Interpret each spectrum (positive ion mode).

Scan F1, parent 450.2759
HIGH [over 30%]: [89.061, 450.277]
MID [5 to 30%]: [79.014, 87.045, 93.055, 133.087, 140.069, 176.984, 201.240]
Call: Low-mass fragments fit 93.055 C3H9O3+, 87.045 C4H7O2+. Retention 2.8 min.

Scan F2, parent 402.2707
HIGH [over 30%]: [89.060 [C4H9O2+], 133.086 [C6H13O3+]]
MID [5 to 30%]: [87.045 [C4H7O2+], 131.072, 134.091, 177.114 [C11H15NO+•], 232.930, 250.941, 269.066]
LOW [up to 5%]: [86.097, 90.064, 126.129, 129.119, 204.936, 243.734, 245.118, 273.161, 385.250]
Call: Ion C17H40NO9+, likely [M+NH4]+ of C17H36O9; structure open. This scan alone may not settle the call. Retention 2.2 min.
Chance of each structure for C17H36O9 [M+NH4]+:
  9% COCCOCCOCCOCCOCCOCCOCCOCCO
  3% CC(O)COCCOCCOCCOCCOCCOCCOCCO
  88% something else

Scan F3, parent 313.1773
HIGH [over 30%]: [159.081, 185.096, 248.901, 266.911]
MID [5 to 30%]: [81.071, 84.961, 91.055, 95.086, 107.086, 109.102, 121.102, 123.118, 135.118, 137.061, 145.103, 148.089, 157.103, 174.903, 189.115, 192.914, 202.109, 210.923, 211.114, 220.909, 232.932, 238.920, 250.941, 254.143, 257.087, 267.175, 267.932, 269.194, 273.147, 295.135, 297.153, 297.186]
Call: Low-mass fragments fit 121.102 C9H13+, 107.086 C8H11+, 95.086 C7H11+, 91.055 C7H7+, 81.071 C6H9+. Retention 4.0 min.

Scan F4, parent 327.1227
HIGH [over 30%]: [225.055 [C14H9O3+], 241.086 [C15H13O3+ (C4H6O2 lost)], 267.105, 309.112 [C19H17O4+ (H2O lost)], 327.122 [C19H19O5+ precursor]]
MID [5 to 30%]: [79.055 [C6H7+], 81.071 [C6H9+], 99.044 [C5H7O2+], 107.087, 123.117, 125.097 [C8H13O+], 145.091, 190.127, 199.078, 202.110, 222.902, 223.079, 226.061, 242.091, 264.876, 267.070, 268.109, 271.099, 287.131, 300.896, 310.123]
Call: Ion formula probably C19H19O5+. The call may need more than this one scan. Retention 3.1 min.
Chance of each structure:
  10% COc1cc(C2Oc3ccc(C=CC=O)cc3C2CO)ccc1O as [M+H]+
  4% COc1cc(C2Oc3c(O)cc(C=CCO)cc3C2CO)ccc1O as [M+H-H2O]+
  86% something else

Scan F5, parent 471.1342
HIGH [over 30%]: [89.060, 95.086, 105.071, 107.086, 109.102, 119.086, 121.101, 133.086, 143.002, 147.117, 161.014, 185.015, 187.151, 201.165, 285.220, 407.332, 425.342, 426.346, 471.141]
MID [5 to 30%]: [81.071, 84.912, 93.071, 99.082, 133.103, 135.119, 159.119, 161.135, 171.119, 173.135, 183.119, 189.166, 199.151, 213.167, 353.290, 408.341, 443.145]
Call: Low-mass fragments fit 147.117 C11H15+, 133.086 C6H13O3+, 121.101 C9H13+, 119.086 C9H11+, 107.086 C8H11+, 95.086 C7H11+, 89.060 C4H9O2+. Commonly read as 133.086 (polyethylene glycol unit), 89.060 (polyethylene glycol unit), though other structures fit. Retention 4.5 min.

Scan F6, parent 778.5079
HIGH [over 30%]: [80.055, 87.044 [C4H7O2+], 89.060, 102.068, 115.075 [C6H11O2+], 117.091 [C6H13O2+], 124.081, 125.096 [C8H13O+], 133.086, 146.094, 149.096 [C10H13O+], 168.107, 177.112, 190.120]
MID [5 to 30%]: [81.070 [C6H9+], 86.097, 99.081 [C6H11O+], 107.087, 109.101 [C8H13+], 131.089, 146.982, 153.103, 175.116, 175.133 [C9H19O3+], 184.076 [C12H10NO+], 207.787, 219.105 [C16H13N+•], 221.139, 233.174 [C12H25O4+], 254.143, 331.228 [C21H31O3+], 447.355, 505.332, 597.482, 621.418 [C32H61O11+], 679.444 [C38H63O10+ (C5H9NO lost)]]
Call: Ion formula probably C43H72NO11+. This scan alone may not settle the call. Retention 6.8 min.

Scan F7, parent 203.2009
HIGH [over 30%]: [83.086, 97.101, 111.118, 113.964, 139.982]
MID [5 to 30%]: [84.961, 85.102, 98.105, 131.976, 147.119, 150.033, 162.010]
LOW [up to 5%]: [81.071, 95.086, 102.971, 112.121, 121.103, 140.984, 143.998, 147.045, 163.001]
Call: Ion C12H27O2+, likely [M+H]+ of C12H26O2; structure open. Retention 4.1 min.

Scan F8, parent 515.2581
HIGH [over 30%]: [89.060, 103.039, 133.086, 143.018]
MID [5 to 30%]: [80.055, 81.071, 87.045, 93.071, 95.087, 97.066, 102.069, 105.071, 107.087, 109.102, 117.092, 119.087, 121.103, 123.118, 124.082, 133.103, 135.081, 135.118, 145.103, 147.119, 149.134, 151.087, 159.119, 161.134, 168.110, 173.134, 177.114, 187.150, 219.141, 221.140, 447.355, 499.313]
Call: Low-mass fragments fit 103.039 C4H7O3+, 97.066 C6H9O+, 93.071 C7H9+, 89.060 C4H9O2+, 87.045 C4H7O2+. Commonly read as 89.060 (polyethylene glycol unit), though other structures fit. Retention 5.0 min.

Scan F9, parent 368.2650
HIGH [over 30%]: [103.075 [C5H11O2+], 124.087, 131.070 [C6H11O3+], 161.118 [C8H17O3+]]
MID [5 to 30%]: [95.051, 101.061 [C5H9O2+], 117.092 [C6H13O2+], 133.087, 323.208 [C15H31O7+ (C2H7N lost)], 353.258]
LOW [up to 5%]: [81.071 [C6H9+], 122.041, 140.069, 209.166, 245.159, 325.346]
Call: Ion formula probably C17H38NO7+. Retention 2.9 min.

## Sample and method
Source: Zea mays
Acquired on: Q-Exactive
Preparation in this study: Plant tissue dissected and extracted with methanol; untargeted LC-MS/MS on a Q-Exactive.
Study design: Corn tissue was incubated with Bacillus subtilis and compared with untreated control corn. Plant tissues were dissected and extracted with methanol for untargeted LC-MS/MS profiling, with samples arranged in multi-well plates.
Run details: material: corn plant tissue; treatment: untreated control; extract: methanol
Dataset: Corn-Bacillus Interaction V
Repository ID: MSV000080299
